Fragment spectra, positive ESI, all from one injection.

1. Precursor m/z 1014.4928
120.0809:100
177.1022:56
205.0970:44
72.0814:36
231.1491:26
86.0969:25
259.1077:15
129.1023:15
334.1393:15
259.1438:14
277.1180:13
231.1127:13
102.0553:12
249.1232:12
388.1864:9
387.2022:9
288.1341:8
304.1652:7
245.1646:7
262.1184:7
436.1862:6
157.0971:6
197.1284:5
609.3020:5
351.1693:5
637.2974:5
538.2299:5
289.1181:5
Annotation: Main product ions: 205.0970 C11H13N2O2+, 177.1022 C10H13N2O+, 120.0809 C8H10N+. Tentative composition C51H68N9O13+. Elutes at 6.9 min.

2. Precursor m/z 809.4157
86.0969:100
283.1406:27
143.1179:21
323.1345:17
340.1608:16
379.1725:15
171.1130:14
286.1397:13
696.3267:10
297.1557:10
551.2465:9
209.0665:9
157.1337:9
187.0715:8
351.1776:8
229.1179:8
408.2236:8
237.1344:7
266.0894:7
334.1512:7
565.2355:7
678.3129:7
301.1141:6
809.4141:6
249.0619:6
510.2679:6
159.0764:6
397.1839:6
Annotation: Fragments with one fitting formula: 171.1130 C8H15N2O2+, 159.0764 C6H11N2O3+, 157.1337 C8H17N2O+, 143.1179 C7H15N2O+, 86.0969 C5H12N+. Formula: undetermined. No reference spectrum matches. Elutes at 6.8 min.

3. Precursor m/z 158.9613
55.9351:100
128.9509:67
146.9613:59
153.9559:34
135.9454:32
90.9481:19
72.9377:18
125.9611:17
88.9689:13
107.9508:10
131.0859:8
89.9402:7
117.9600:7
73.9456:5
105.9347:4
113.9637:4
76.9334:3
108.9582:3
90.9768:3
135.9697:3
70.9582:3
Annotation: Likely inorganic or metal-containing ion. Elutes at 11.3 min.

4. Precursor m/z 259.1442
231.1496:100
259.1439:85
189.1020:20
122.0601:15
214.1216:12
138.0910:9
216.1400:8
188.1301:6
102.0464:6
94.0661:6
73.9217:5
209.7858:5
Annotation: Losses from the precursor: CO to 231.1496. Tentative composition C15H19N2O2+. Elutes at 7.5 min.

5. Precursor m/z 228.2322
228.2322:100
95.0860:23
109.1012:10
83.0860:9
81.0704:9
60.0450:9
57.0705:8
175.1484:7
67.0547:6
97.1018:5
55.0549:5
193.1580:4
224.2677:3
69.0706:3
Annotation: Ion C14H30NO+, likely [M+H]+ of C14H29NO; structure open. Elutes at 9.5 min.

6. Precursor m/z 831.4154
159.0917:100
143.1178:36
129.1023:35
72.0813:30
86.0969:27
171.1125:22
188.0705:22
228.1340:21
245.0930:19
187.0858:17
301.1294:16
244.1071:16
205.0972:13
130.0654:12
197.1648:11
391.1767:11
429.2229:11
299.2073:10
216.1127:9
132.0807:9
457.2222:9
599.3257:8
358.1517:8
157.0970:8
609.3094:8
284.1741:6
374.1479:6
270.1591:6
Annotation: Fragments with one fitting formula: 159.0917 C10H11N2+, 143.1178 C7H15N2O+, 129.1023 C6H13N2O+, 86.0969 C5H12N+, 72.0813 C4H10N+. Formula: undetermined. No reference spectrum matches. Elutes at 6.8 min.

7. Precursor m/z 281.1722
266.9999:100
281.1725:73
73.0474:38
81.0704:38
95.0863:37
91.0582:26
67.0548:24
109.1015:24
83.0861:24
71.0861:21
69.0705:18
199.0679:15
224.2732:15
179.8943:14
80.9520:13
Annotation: Peaks explained: 109.1015 C8H13+, 95.0863 C7H11+, 83.0861 C6H11+, 81.0704 C6H9+, 71.0861 C5H11+, 67.0548 C5H7+. Tentative composition C14H26NaO4+. Elutes at 11.4 min.

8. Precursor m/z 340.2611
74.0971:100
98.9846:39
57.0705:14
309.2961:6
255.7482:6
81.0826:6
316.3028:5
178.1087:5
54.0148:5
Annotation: Fragments with one fitting formula: 74.0971 C4H12N+, 57.0705 C4H9+. Formula: undetermined. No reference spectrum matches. Elutes at 11.5 min.

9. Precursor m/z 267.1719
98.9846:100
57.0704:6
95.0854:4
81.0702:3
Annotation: Likely Tributyl phosphate, CCCCOP(=O)(OCCCC)OCCCC (C12H27O4P, [M+H]+). Class: Organic phosphoric acids and derivatives. Elutes at 11.5 min.
Possible structures for C12H27O4P [M+H]+ (probability): Tributyl phosphate, CCCCOP(=O)(OCCCC)OCCCC: 0.90; none of these: 0.10

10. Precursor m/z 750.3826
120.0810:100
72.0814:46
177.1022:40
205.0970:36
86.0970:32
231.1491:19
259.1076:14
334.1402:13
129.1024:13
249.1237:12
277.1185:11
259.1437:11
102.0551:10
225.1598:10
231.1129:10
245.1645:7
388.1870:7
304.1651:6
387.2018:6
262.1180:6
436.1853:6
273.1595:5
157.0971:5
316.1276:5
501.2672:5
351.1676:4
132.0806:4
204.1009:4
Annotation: Assigned ions: 177.1022 C10H13N2O+, 120.0810 C8H10N+, 72.0814 C4H10N+. Ion C38H52N7O9+, likely [M+H]+ of C38H51N7O9; structure open. Class: Carboxylic acids and derivatives. Elutes at 6.9 min.
Possible structures for C38H51N7O9 [M+H]+ (probability): CC(C)CC1NC(=O)C(C(C)C)NC(=O)CNC(=O)C(Cc2ccccc2)NC(=O)C(CCC(=O)O)NC(=O)C(Cc2ccccc2)NC(=O)CNC1=O (in silico): 0.12; CC(C)CC1NC(=O)CNC(=O)C(Cc2ccccc2)NC(=O)C(CCC(=O)O)NC(=O)C(Cc2ccccc2)NC(=O)CNC(=O)C(C(C)C)NC1=O (in silico): 0.03; none of these: 0.85

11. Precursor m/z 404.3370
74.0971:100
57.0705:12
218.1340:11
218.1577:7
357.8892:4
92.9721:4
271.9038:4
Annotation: Tentative composition C22H46NO5+. Elutes at 8.5 min.
Possible structures for C22H42O5 [M+NH4]+ (probability): hexyl 2-(2-dodecoxy-2-oxoethoxy)acetate, CCCCCCCCCCCCOC(=O)COCC(=O)OCCCCCC: 0.07; hexadecyl 2,4-dihydroxy-2-methyl-3-oxopentanoate, CCCCCCCCCCCCCCCCOC(=O)C(C)(O)C(=O)C(C)O: 0.04; dodecyl 2-[2-(2-methylpentoxy)-2-oxoethoxy]acetate, CCCCCCCCCCCCOC(=O)COCC(=O)OCC(C)CCC: 0.04; none of these: 0.85

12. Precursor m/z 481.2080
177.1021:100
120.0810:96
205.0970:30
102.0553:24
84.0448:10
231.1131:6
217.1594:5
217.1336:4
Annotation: Fragments with one fitting formula: 120.0810 C8H10N+, 102.0553 C4H8NO2+, 84.0448 C4H6NO+. Formula: undetermined. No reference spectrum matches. Elutes at 6.9 min.

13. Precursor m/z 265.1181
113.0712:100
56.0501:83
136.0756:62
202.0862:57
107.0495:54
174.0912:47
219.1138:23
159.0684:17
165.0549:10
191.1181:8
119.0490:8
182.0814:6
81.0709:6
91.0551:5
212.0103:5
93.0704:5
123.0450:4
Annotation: Losses from the precursor: CH2O2 to 219.1138, C5H7NO3 to 136.0756. Ion C13H17N2O4+, likely [M+H]+ of C13H16N2O4; structure open. Class: Carboxylic acids and derivatives. Elutes at 7.0 min.
Possible structures for C13H16N2O4 [M+H]+ (probability): NC1(C(=O)NC(Cc2ccc(O)cc2)C(=O)O)CC1: 0.09; CC=C(N)C(=O)NC(Cc1ccc(O)cc1)C(=O)O (in silico): 0.03; none of these: 0.88

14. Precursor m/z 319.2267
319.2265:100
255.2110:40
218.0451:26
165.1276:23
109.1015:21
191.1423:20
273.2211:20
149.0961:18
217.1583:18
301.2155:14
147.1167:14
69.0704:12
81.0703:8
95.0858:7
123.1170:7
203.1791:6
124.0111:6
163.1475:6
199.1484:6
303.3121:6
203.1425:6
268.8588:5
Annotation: Losses from the precursor: CH2O2 to 273.2211, CH2O2 + H2O to 255.2110. Main product ions: 255.2110 C19H27+, 165.1276 C11H17O+, 109.1015 C8H13+. Ion C20H31O3+, likely [M+H]+ of C20H30O3; structure open. Class: Prenol lipids. Elutes at 11.7 min.

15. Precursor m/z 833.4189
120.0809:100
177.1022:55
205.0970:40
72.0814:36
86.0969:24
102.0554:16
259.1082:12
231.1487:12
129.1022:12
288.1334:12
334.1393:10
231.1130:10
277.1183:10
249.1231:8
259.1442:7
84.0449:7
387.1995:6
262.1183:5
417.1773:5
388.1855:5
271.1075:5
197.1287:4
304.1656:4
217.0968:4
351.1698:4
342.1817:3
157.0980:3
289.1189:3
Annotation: Peaks explained: 205.0970 C11H13N2O2+, 177.1022 C10H13N2O+, 120.0809 C8H10N+, 72.0814 C4H10N+. Tentative composition C42H57N8O10+. Elutes at 6.9 min.

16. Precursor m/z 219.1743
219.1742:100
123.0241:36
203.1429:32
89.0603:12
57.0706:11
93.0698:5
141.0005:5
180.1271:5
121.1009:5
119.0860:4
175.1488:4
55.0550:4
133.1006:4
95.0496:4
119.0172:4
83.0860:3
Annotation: Peaks explained: 203.1429 C14H19O+, 57.0706 C4H9+. Composition C15H23O+; not identified further. Elutes at 11.2 min.

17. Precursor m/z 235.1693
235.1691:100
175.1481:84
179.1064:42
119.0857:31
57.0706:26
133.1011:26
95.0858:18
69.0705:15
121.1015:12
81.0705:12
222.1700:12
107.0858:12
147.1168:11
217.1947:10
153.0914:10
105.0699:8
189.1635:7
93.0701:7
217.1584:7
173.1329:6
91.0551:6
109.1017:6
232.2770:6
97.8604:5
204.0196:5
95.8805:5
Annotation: Losses from the precursor: C4H8 to 179.1064, C2H4O2 to 175.1481. Peaks explained: 179.1064 C11H15O2+, 175.1481 C13H19+, 133.1011 C10H13+, 119.0857 C9H11+, 95.0858 C7H11+, 57.0706 C4H9+. Ion C15H23O2+, likely [M+H]+ of C15H22O2; structure open. Elutes at 11.6 min.

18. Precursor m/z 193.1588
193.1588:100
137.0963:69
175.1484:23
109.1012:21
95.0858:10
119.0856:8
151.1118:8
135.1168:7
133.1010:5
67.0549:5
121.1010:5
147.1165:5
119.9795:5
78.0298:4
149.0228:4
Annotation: Losses from the precursor: H2O to 175.1484, C3H6 to 151.1118, C4H8 to 137.0963. Ion C13H21O+, likely [M+H]+ of C13H20O; structure open. Elutes at 8.4 min.
Possible structures for C13H20O [M+H]+ (probability): Ionone, CC(=O)C=CC1C(C)=CCCC1(C)C: 0.42; 3,5,5-trimethyl-6-(2-methylprop-1-enyl)cyclohex-3-en-1-one, CC(C)=CC1C(=O)CC(C)=CC1(C)C: 0.04; none of these: 0.54

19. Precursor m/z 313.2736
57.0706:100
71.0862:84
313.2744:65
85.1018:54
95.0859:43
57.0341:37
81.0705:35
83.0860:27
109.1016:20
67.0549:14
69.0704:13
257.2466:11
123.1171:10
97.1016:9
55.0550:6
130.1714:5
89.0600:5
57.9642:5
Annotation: Probably MG 16:0, C19H38O4, as [M+H-H2O]+. Elutes at 11.8 min.

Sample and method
Organism: Trichormus variabilis ATCC 29413
Instrument: Q Exactive HF
Preparation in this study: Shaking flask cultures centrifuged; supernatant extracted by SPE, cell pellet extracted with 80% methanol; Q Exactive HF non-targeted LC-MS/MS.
Extract: solid phase extraction
Material: culture supernatant
Setting: shaking flask culture
Title: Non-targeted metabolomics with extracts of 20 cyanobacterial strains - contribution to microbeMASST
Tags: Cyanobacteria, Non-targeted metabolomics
